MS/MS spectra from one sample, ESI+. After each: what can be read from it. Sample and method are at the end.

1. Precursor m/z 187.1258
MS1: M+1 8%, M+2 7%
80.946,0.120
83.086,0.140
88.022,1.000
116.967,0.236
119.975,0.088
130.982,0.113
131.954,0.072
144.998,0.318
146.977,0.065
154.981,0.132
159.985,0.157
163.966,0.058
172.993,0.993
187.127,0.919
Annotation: C9H19N2S+; most likely C9H18N2S as [M+H]+. No structure assigned. Much of the strong signal is not assigned to this ion. Retention time: 1401 s. Energy setting: 30.

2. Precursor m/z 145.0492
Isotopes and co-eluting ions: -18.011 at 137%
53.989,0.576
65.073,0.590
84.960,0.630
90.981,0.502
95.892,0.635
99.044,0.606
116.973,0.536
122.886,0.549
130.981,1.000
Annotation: Composition C6H9O4+; not identified further. May be an in-source fragment. Much of the strong signal is not assigned to this ion. Retention time: 1397 s. Energy setting: 30.

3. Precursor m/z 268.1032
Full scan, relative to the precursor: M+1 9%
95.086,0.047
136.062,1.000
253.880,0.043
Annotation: Tentatively Adenosine, Nc1ncnc2c1ncn2C1OC(CO)C(O)C1O (C10H13N5O4, [M+H]+). Retention time: 1403 s. Energy setting: 30.
Annotated peaks: m/z 95.086 C7H11+; m/z 136.062 C5H6N5+
Structure candidates for C10H13N5O4 [M+H]+, most likely first: Adenosine, Nc1ncnc2c1ncn2C1OC(CO)C(O)C1O, p=54%; not listed, p=46%

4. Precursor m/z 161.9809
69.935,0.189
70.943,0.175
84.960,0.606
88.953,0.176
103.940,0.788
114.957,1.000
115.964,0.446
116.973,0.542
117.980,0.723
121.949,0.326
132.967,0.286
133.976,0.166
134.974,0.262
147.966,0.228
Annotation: Likely inorganic or metal-containing ion. Retention time: 1396 s. Energy setting: 30.

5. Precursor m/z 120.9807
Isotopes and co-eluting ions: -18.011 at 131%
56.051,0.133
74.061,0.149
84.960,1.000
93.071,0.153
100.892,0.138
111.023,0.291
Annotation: Likely calcium adduct ion: CaC2H4NONa+. A better scan would help confirm this. Retention time: 1406 s. Energy setting: 30.

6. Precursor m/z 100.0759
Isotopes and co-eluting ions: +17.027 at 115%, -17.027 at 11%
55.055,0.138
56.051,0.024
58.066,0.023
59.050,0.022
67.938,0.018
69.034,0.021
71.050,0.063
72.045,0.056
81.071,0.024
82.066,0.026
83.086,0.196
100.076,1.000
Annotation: Tentative composition C5H10NO+. Retention time: 1397 s. Energy setting: 30.
Annotated peaks: m/z 55.055 C4H7+; m/z 56.051 C3H6N+; m/z 58.066 C3H8N+; m/z 59.050 C3H7O+; m/z 69.034 C4H5O+; m/z 71.050 C4H7O+; m/z 72.045 C3H6NO+; m/z 82.066 C5H8N+; m/z 100.076 precursor

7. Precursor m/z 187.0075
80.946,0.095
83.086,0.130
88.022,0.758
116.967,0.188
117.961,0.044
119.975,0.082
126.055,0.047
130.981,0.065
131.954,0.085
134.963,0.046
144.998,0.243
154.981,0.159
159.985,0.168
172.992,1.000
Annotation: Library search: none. Formula: undetermined. The spectrum may be mixed. Retention time: 1400 s. Energy setting: 30.

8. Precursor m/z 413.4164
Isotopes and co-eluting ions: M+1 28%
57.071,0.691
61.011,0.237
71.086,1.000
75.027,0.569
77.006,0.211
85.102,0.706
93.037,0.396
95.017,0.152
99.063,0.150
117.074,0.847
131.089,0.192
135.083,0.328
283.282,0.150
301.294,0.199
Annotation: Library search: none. Formula: undetermined. Small ions: 85.102 C6H13+, 71.086 C5H11+. Retention time: 1404 s. Energy setting: 30.

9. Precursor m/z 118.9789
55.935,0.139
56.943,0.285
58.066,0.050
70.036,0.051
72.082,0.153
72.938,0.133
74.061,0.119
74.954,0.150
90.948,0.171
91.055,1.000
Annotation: Likely inorganic or metal-containing ion. A better scan would help confirm this. Retention time: 1406 s. Energy setting: 30.

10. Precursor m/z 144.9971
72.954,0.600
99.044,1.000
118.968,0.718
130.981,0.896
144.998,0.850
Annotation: Likely inorganic or metal-containing ion. Retention time: 1407 s. Energy setting: 30.

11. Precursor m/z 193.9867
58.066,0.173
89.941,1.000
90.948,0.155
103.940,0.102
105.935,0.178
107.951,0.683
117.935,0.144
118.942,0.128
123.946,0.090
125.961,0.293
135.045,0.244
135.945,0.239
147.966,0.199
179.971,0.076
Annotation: Likely inorganic or metal-containing ion. Retention time: 1407 s. Energy setting: 30.

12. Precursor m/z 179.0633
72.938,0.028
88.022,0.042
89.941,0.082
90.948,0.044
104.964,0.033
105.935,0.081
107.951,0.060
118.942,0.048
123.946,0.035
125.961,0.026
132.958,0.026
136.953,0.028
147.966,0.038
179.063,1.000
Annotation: Likely inorganic or metal-containing ion. Retention time: 1402 s. Energy setting: 30.

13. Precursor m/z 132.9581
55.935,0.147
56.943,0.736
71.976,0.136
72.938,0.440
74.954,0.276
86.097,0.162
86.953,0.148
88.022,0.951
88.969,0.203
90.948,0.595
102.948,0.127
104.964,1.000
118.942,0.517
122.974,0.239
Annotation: Likely inorganic or metal-containing ion. The spectrum may be mixed. Retention time: 1401 s. Energy setting: 30.

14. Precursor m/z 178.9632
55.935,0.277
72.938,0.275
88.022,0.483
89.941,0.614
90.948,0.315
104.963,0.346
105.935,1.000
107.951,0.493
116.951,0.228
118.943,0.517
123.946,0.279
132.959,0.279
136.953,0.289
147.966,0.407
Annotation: Likely inorganic or metal-containing ion. Retention time: 1398 s. Energy setting: 30.

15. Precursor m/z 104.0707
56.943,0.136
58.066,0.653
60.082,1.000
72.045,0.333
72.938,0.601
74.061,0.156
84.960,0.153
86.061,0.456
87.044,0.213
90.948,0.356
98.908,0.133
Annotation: C4H10NO2+; most likely C4H9NO2 as [M+H]+. No structure assigned. Retention time: 1399 s. Energy setting: 30.
Annotated peaks: m/z 58.066 C3H8N+; m/z 60.082 C3H10N+; m/z 72.045 C3H6NO+; m/z 74.061 C3H8NO+; m/z 86.061 C4H8NO+; m/z 87.044 C4H7O2+

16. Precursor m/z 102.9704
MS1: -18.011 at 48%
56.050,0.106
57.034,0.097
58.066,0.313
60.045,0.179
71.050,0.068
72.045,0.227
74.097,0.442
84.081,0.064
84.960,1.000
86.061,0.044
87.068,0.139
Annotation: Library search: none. Formula: undetermined. Precursor loses H2O to 84.960. Retention time: 1400 s. Energy setting: 30.

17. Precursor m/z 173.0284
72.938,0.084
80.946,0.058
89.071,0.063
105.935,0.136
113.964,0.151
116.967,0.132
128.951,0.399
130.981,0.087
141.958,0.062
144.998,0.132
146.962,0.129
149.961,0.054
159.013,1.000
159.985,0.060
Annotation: Likely inorganic or metal-containing ion. Retention time: 1400 s. Energy setting: 30.

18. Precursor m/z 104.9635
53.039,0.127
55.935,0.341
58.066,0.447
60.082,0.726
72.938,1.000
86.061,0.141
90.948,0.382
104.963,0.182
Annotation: Likely iron adduct ion: FeCH5O2+. Retention time: 1407 s. Energy setting: 30.

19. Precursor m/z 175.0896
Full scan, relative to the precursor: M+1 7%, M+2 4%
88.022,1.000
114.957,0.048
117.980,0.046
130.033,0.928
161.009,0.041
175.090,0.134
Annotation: C7H15N2OS+; most likely C7H14N2OS as [M+H]+. No structure assigned. Retention time: 1399 s. Energy setting: 30.
Annotated peaks: m/z 88.022 C3H6NS+; m/z 130.033 C5H8NOS+; m/z 175.090 precursor
Structure candidates for C7H14N2OS [M+H]+, most likely first: N,N-dimethylmorpholine-4-carbothioamide, CN(C)C(=S)N1CCOCC1, p=36%; not listed, p=64%

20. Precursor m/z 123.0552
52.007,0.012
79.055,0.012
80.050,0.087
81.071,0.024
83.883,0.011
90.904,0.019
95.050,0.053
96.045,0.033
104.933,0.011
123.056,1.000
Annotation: Tentatively Nicotinamide, NC(=O)c1cccnc1 (C6H6N2O, [M+H]+). Retention time: 1403 s. Energy setting: 30.

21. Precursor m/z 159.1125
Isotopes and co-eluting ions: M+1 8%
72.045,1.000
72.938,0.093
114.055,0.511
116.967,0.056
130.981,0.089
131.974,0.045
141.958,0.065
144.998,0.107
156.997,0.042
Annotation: [M+H]+ of C7H14N2O2; a weak lead is N,N-dimethylmorpholine-4-carboxamide, CN(C)C(=O)N1CCOCC1 or something close to it. Retention time: 1399 s. Energy setting: 30.
Annotated peaks: m/z 72.045 C3H6NO+; m/z 114.055 C5H8NO2+
Structure candidates for C7H14N2O2 [M+H]+, most likely first: N,N-dimethylmorpholine-4-carboxamide, CN(C)C(=O)N1CCOCC1, p=48%; not listed, p=52%

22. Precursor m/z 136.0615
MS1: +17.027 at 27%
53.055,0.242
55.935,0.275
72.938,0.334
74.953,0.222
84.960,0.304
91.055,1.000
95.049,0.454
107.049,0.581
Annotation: Tentative composition C5H6N5+. May be an in-source fragment. Retention time: 1404 s. Energy setting: 30.

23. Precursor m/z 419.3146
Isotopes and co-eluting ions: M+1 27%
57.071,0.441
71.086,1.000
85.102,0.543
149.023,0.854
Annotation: C26H43O4+; most likely C26H42O4 as [M+H]+. No structure assigned. This spectrum alone may not be enough to confirm it. Retention time: 1404 s. Energy setting: 30.
Annotated peaks: m/z 57.071 C4H9+; m/z 71.086 C5H11+; m/z 85.102 C6H13+; m/z 149.023 C8H5O3+

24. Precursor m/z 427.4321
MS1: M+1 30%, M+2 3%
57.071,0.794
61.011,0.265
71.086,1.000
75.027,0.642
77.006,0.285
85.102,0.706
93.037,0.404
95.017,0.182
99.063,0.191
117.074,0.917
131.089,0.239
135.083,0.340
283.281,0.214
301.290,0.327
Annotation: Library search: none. Formula: undetermined. Small ions: 85.102 C6H13+, 71.086 C5H11+. Retention time: 1402 s. Energy setting: 30.

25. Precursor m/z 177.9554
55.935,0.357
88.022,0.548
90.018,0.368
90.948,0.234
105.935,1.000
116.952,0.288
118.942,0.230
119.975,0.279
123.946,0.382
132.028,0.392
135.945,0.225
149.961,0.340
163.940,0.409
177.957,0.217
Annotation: Likely inorganic or metal-containing ion. Retention time: 1397 s. Energy setting: 30.

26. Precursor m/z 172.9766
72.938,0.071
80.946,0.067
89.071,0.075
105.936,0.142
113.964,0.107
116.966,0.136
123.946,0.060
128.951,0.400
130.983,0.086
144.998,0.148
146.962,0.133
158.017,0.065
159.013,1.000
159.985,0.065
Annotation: Likely inorganic or metal-containing ion. Retention time: 1406 s. Energy setting: 30.

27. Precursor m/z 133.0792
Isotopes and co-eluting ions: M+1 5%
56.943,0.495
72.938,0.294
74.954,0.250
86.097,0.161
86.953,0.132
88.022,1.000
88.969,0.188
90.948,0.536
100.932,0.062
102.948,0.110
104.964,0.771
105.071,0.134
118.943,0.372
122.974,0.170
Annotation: Tentative composition C5H13N2S+. Much of the strong signal is not assigned to this ion. Retention time: 1401 s. Energy setting: 30.

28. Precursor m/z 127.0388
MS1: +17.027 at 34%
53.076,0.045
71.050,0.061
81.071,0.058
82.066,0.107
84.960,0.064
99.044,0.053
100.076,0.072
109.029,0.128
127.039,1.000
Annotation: Tentative composition C6H7O3+. Retention time: 1400 s. Energy setting: 30.

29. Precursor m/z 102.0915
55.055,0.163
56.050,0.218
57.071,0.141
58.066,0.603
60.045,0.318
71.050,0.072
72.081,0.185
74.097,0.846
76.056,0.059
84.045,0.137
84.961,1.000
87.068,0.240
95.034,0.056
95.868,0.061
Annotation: Tentative composition C5H12NO+. Retention time: 1398 s. Energy setting: 30.
Annotated peaks: m/z 55.055 C4H7+; m/z 56.050 C3H6N+; m/z 57.071 C4H9+; m/z 58.066 C3H8N+; m/z 60.045 C2H6NO+; m/z 71.050 C4H7O+; m/z 72.081 C4H10N+; m/z 74.097 C4H12N+

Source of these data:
Organism: Homo sapiens
Instrument: Agilent 6545 QTOF
Run details: extract: 80% methanol; genotype: control (empty vector); material: breast cancer cells; strain: MDA-MB-231; chromatography: Reversed phase; Agilent InfityLab Poroshell 120 SB-C18 (100 x 2.1mm, 2.7um)
Data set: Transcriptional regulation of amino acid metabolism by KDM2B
